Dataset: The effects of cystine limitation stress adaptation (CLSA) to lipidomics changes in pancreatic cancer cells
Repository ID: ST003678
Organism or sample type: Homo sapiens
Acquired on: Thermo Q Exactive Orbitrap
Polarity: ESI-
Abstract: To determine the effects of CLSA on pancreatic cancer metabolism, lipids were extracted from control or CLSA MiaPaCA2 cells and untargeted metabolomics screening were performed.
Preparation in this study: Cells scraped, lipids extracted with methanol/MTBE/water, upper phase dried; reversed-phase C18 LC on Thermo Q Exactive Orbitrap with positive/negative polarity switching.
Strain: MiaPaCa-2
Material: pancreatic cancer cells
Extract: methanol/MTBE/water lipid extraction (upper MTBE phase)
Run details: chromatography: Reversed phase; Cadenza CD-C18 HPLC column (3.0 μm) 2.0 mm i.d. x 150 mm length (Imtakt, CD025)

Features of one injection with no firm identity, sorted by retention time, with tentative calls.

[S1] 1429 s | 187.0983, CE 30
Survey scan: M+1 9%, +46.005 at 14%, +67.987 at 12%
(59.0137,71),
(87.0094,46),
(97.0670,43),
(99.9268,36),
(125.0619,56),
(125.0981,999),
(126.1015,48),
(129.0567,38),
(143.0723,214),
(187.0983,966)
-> Best ion formula, uncertain: C9H15O4-. This spectrum alone may not be enough to confirm it.
Annotated peaks: 59.0137 C2H3O2-; 87.0094 C3H3O3-; 97.0670 C6H9O- loss of C3H6O3; 125.0619 C7H9O2- loss of C2H6O2; 125.0981 C8H13O- loss of CH2O3; 143.0723 C7H11O3- loss of C2H4O; 187.0983 precursor

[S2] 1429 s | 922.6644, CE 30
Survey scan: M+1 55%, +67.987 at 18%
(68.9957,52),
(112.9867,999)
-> A weak lead: HexCer 42:2;O2, C48H91NO8, [M+CF3COO]-. Another ion of the same compound would help confirm this.
Annotated peaks: 68.9957 CF3-; 112.9867 C2F3O2-

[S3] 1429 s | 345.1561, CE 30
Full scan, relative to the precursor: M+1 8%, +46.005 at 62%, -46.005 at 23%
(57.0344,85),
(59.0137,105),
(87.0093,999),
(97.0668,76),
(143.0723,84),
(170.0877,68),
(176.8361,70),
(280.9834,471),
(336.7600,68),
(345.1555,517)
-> Best ion formula, uncertain: C16H25O8-. This spectrum alone may not be enough to confirm it.
Annotated peaks: 57.0344 C3H5O-; 59.0137 C2H3O2-; 87.0093 C3H3O3-; 97.0668 C6H9O-; 143.0723 C7H11O3-; 345.1555 precursor

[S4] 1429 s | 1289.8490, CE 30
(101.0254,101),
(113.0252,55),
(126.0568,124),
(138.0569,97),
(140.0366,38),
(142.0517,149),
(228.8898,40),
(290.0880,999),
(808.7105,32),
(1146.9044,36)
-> Small ions: 142.0517 C6H8NO3-, 138.0569 C7H8NO2-, 126.0568 C6H8NO2-, 113.0252 C5H5O3-.

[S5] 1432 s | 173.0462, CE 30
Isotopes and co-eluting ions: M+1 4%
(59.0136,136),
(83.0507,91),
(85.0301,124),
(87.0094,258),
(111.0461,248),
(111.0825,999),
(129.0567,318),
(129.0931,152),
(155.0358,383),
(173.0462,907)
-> Composition C7H9O5-; not identified further.
Annotated peaks: 59.0136 C2H3O2-; 83.0507 C5H7O- loss of C2H2O4; 85.0301 C4H5O2- loss of C3H4O3; 87.0094 C3H3O3- loss of C4H6O2; 111.0461 C6H7O2- loss of CH2O3; 129.0567 C6H9O3- loss of CO2; 155.0358 C7H7O4- loss of H2O; 173.0462 precursor

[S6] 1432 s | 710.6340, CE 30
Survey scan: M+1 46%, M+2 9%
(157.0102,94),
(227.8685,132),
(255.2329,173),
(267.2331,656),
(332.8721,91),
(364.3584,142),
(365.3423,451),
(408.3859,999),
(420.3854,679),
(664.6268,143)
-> Precursor loses CH2O2 to 664.6268. Ranked ion formulas (unconfirmed): C43H84NO6-, score 0.69. If C43H84NO6-: main product ions: 664.6268 C42H82NO4-, 420.3854 C27H50NO2-, 408.3859 C26H50NO2-, 365.3423 C24H45O2-, 364.3584 C24H46NO-, 267.2331 C17H31O2-, 255.2329 C16H31O2-.

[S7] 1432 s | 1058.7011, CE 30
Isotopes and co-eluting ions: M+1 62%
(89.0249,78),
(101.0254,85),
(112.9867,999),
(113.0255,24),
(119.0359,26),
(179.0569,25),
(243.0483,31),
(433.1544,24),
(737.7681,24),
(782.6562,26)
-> A weak lead: Hex2Cer 40:1;O2, C52H99NO13, [M+CF3COO]-. Another ion of the same compound would help confirm this.
Annotated peaks: 89.0249 C3H5O3-; 101.0254 C4H5O3-; 112.9867 C2F3O2-

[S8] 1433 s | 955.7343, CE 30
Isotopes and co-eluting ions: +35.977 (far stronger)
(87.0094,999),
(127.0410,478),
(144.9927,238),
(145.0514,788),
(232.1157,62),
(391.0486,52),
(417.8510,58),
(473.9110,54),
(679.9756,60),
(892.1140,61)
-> Small ions: 127.0410 C6H7O3-, 87.0094 C3H3O3-.

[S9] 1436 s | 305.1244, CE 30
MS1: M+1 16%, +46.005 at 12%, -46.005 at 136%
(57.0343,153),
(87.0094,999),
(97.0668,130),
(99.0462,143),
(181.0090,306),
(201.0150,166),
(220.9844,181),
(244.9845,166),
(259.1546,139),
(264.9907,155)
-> Best ion formula, uncertain: C13H21O8-. Another ion of the same compound would help confirm this.
Annotated peaks: 57.0343 C3H5O-; 87.0094 C3H3O3-; 97.0668 C6H9O-; 99.0462 C5H7O2-

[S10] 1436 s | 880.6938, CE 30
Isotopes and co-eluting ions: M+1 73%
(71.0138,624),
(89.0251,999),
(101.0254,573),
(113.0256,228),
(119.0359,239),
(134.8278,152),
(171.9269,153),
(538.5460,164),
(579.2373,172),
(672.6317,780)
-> Small ions: 89.0251 C3H5O3-, 71.0138 C3H3O2-.

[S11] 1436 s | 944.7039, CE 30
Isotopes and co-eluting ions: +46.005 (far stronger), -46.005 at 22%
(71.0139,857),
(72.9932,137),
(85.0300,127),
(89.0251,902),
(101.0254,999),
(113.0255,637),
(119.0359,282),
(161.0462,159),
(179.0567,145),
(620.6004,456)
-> Best ion formula, uncertain: C52H98NO13-.
Annotated peaks: 71.0139 C3H3O2-; 72.9932 C2HO3-; 85.0300 C4H5O2-; 89.0251 C3H5O3-; 101.0254 C4H5O3-; 113.0255 C5H5O3-; 119.0359 C4H7O4-; 161.0462 C6H9O5-; 179.0567 C6H11O6-; 620.6004 C40H78NO3-

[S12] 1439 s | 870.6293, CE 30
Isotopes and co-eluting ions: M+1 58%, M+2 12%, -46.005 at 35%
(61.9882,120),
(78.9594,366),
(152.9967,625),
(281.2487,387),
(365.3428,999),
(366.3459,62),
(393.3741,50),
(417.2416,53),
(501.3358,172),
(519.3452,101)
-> Best ion formula, uncertain: C48H89NO10P-. Class: Glycerophospholipids.
Annotated peaks: 78.9594 O3P-; 152.9967 C3H6O5P-; 281.2487 C18H33O2-; 365.3428 C24H45O2-; 393.3741 C26H49O2-; 417.2416 C21H38O6P-; 501.3358 C27H50O6P-; 519.3452 C27H52O7P-

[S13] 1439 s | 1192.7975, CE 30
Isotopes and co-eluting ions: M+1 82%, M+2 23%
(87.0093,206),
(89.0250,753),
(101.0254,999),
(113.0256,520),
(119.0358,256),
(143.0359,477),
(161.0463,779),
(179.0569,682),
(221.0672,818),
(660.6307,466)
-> [M+CH3COO]- of C60H111NO18; a weak lead is iGb3Cer d18:1/24:1, CCCCCCCCC=CCCCCCCCCCCCCCC(=O)NC(COC1OC(CO)C(OC2OC(CO)C(O)C(OC3OC(CO)C(O)C(O)C3O)C2O)C(O)C1O)C(O)C=CCCCCCCCCCCCCC or something close to it. Class: Sphingolipids.
Annotated peaks: 87.0093 C3H3O3-; 89.0250 C3H5O3-; 101.0254 C4H5O3-; 119.0358 C4H7O4-; 143.0359 C6H7O4-; 161.0463 C6H9O5-; 179.0569 C6H11O6-; 221.0672 C8H13O7-

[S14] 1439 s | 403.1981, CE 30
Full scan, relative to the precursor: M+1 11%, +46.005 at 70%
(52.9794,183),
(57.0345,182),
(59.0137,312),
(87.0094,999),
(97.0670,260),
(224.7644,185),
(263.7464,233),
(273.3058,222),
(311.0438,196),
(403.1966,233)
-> Small ions: 87.0094 C3H3O3-, 59.0137 C2H3O2-, 57.0345 C3H5O-. Ranked ion formulas (unconfirmed): C19H31O9-, score 0.46.

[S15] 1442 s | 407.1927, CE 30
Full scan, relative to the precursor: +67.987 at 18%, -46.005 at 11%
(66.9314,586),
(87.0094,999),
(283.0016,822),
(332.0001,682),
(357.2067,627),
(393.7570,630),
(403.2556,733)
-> Best ion formula, uncertain: C18H31O10-. Much of the strong signal is not assigned to this ion.

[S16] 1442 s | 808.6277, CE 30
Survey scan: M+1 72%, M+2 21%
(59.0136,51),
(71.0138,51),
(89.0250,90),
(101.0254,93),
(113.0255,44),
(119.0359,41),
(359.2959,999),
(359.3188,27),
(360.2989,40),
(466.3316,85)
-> Small ions: 89.0250 C3H5O3-, 71.0138 C3H3O2-, 59.0136 C2H3O2-.

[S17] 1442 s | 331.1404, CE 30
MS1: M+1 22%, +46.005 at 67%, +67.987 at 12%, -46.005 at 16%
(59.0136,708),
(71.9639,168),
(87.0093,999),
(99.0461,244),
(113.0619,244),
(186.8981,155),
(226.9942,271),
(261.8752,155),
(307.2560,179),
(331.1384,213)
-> Best ion formula, uncertain: C15H23O8-.
Annotated peaks: 59.0136 C2H3O2-; 87.0093 C3H3O3-; 99.0461 C5H7O2-; 331.1384 precursor

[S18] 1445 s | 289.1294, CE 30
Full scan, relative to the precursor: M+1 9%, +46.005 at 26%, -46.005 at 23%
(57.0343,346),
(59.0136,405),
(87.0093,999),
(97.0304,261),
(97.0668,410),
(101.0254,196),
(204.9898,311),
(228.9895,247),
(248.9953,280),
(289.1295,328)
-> Best ion formula, uncertain: C13H21O7-.
Annotated peaks: 57.0343 C3H5O-; 59.0136 C2H3O2-; 87.0093 C3H3O3-; 97.0304 C5H5O2-; 97.0668 C6H9O-; 101.0254 C4H5O3-; 289.1295 precursor

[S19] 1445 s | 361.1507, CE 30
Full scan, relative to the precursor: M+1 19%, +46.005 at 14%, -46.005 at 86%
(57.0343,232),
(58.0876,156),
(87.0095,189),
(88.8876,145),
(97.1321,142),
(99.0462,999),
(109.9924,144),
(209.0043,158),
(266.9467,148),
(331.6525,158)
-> Best ion formula, uncertain: C16H25O9-. A better scan would help confirm this.

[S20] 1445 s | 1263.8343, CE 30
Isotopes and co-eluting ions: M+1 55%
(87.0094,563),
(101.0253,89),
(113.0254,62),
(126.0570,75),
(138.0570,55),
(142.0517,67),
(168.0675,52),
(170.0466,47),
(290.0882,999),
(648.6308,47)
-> Likely formula C65H120N2O21 ([M-H]-, ion C65H119N2O21-). Class: Sphingolipids.
Annotated peaks: 87.0094 C3H3O3-; 101.0253 C4H5O3-; 113.0254 C5H5O3-; 126.0570 C6H8NO2-; 138.0570 C7H8NO2-; 142.0517 C6H8NO3-; 168.0675 C8H10NO3-; 170.0466 C7H8NO4-; 290.0882 C11H16NO8-
Structure candidates for C65H120N2O21 [M-H]-, most likely first: GM3 d18:1/24:0, CCCCCCCCCCCCCC=CC(O)C(COC1OC(CO)C(OC2OC(CO)C(O)C(OC3(C(=O)O)CC(O)C(NC(C)=O)C(C(O)C(O)CO)O3)C2O)C(O)C1O)NC(=O)CCCCCCCCCCCCCCCCCCCCCCC (28%); GM3 d20:1/22:0, CCCCCCCCCCCCCCCC=CC(O)C(COC1OC(CO)C(OC2OC(CO)C(O)C(OC3(C(=O)O)CC(O)C(NC(C)=O)C(C(O)C(O)CO)O3)C2O)C(O)C1O)NC(=O)CCCCCCCCCCCCCCCCCCCCC (10%); something else (62%)

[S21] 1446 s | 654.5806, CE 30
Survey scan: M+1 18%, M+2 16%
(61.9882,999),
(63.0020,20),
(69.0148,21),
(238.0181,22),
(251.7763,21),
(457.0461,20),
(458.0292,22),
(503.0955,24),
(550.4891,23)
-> Ranked ion formulas (unconfirmed): C43H76NO3-, score 0.20.

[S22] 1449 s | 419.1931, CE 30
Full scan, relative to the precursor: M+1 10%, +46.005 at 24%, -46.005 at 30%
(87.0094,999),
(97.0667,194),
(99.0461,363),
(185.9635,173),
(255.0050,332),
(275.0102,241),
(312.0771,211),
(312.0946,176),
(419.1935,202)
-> Small ions: 97.0667 C6H9O-, 87.0094 C3H3O3-.

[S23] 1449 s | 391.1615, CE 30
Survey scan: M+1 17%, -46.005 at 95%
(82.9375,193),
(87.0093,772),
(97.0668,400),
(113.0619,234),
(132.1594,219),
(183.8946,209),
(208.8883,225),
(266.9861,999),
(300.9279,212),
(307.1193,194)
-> Best ion formula, uncertain: C17H27O10-. Another ion of the same compound would help confirm this. Much of the strong signal is not assigned to this ion.

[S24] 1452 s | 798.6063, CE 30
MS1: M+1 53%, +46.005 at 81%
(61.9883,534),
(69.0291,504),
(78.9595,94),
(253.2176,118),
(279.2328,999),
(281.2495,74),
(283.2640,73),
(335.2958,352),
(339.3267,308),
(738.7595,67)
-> Best ion formula, uncertain: C45H85NO8P-. Class: Glycerophospholipids. A better scan would help confirm this.
Annotated peaks: 78.9595 O3P-; 253.2176 C16H29O2-; 279.2328 C18H31O2-; 281.2495 C18H33O2-; 283.2640 C18H35O2-; 335.2958 C22H39O2-; 339.3267 C22H43O2-

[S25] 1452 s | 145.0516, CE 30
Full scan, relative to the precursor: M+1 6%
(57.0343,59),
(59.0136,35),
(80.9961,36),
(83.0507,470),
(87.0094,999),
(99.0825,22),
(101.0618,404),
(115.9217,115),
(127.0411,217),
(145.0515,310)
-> Best ion formula, uncertain: C6H9O4-.
Annotated peaks: 57.0343 C3H5O- loss of C3H4O3; 83.0507 C5H7O- loss of CH2O3; 87.0094 C3H3O3- loss of C3H6O; 101.0618 C5H9O2- loss of CO2; 127.0411 C6H7O3- loss of H2O; 145.0515 precursor

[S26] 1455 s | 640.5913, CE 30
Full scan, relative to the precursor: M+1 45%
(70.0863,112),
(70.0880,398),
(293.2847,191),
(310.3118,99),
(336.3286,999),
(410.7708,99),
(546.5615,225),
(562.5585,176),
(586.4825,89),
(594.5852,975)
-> Best ion formula, uncertain: C39H78NO5-. Class: Sphingolipids.
Annotated peaks: 293.2847 C20H37O-; 310.3118 C20H40NO-; 336.3286 C22H42NO-; 546.5615 C37H72NO- loss of C2H6O4; 562.5585 C37H72NO2- loss of C2H6O3; 594.5852 C38H76NO3- loss of CH2O2

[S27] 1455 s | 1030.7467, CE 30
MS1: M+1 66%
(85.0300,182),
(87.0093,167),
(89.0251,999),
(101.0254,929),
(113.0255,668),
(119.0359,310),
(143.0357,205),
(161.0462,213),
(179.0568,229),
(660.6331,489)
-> Small ions: 89.0251 C3H5O3-, 87.0093 C3H3O3-, 85.0300 C4H5O2-.

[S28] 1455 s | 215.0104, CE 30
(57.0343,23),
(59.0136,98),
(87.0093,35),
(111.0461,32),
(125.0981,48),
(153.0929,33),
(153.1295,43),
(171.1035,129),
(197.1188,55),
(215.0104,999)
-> Small ions: 87.0093 C3H3O3-, 59.0136 C2H3O2-, 57.0343 C3H5O-. The spectrum may be mixed.

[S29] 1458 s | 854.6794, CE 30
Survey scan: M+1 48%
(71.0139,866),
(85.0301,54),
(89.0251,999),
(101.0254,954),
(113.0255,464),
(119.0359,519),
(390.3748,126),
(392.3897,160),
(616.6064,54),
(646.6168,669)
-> Small ions: 89.0251 C3H5O3-, 85.0301 C4H5O2-, 71.0139 C3H3O2-.

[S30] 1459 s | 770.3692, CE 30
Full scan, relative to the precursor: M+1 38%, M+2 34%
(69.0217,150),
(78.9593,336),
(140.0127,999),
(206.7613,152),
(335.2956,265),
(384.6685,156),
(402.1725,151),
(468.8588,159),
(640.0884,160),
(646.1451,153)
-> No annotation.

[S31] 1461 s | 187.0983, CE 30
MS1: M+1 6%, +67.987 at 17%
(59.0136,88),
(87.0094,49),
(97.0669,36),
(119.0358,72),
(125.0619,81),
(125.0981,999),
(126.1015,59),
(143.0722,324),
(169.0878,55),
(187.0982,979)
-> Likely formula C9H16O4 ([M-H]-, ion C9H15O4-).
Annotated peaks: 59.0136 C2H3O2-; 87.0094 C3H3O3-; 119.0358 C4H7O4- loss of C5H8; 125.0619 C7H9O2- loss of C2H6O2; 125.0981 C8H13O- loss of CH2O3; 143.0722 C7H11O3- loss of C2H4O; 169.0878 C9H13O3- loss of H2O; 187.0982 precursor
Structure candidates for C9H16O4 [M-H]-, most likely first: Azelaic acid, O=C(O)CCCCCCCC(=O)O (17%); Aspinonene, CC(O)C=CC(O)(CO)C1OC1C (4%); something else (79%)

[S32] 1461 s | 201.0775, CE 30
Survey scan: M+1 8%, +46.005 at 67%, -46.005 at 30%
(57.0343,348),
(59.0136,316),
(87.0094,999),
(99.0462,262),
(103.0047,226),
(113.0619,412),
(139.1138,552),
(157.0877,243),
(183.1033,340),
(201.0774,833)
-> Best ion formula, uncertain: C9H13O5-.
Annotated peaks: 57.0343 C3H5O-; 59.0136 C2H3O2-; 87.0094 C3H3O3-; 99.0462 C5H7O2-; 103.0047 C3H3O4- loss of C6H10O; 113.0619 C6H9O2- loss of C3H4O3; 157.0877 C8H13O3- loss of CO2; 201.0774 precursor

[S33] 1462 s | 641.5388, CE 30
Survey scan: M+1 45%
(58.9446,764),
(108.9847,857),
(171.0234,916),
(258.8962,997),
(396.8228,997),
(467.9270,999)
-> Likely inorganic or metal-containing ion.

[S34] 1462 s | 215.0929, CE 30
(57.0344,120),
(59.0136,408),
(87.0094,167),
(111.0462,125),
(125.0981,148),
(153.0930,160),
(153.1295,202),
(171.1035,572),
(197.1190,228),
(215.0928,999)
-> Best ion formula, uncertain: C10H15O5-. The spectrum may be mixed.
Annotated peaks: 57.0344 C3H5O-; 59.0136 C2H3O2-; 87.0094 C3H3O3-; 111.0462 C6H7O2-; 125.0981 C8H13O- loss of C2H2O4; 153.0930 C9H13O2- loss of CH2O3; 171.1035 C9H15O3- loss of CO2; 215.0928 precursor
